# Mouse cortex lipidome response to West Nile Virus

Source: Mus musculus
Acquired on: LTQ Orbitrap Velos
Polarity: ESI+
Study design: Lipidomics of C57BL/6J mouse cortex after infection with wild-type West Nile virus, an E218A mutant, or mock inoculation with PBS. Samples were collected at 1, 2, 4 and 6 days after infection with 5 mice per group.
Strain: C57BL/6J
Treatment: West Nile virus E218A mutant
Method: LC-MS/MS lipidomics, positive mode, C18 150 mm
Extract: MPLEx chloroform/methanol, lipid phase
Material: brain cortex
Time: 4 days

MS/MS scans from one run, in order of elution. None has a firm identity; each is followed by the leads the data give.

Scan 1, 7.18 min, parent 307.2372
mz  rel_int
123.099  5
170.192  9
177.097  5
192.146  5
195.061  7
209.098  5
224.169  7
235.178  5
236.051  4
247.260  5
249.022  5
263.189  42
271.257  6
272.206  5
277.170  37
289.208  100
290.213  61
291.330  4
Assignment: Tentative composition C18H31N2O2+. This scan alone may not settle the call.

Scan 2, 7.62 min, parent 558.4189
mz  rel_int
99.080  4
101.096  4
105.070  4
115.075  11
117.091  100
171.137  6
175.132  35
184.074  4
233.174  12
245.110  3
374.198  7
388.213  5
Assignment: Tentatively PPG (9), CC(O)COC(C)COC(C)COC(C)COC(C)COC(C)COC(C)COC(C)COC(C)CO (C27H56O10, [M+NH4]+). Class: Organooxygen compounds.
Structure candidates for C27H56O10 [M+NH4]+, most likely first: 0.65 PPG (9), CC(O)COC(C)COC(C)COC(C)COC(C)COC(C)COC(C)COC(C)COC(C)CO; 0.35 none of these
Peaks: 115.075 = C6H11O2+; 117.091 = C6H13O2+; 171.137 = C10H19O2+; 175.132 = C9H19O3+; 233.174 = C12H25O4+

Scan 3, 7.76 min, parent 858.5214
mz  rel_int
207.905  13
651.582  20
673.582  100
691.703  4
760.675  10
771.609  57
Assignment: The ion is C46H78NNaO10P+. This scan alone may not settle the call.
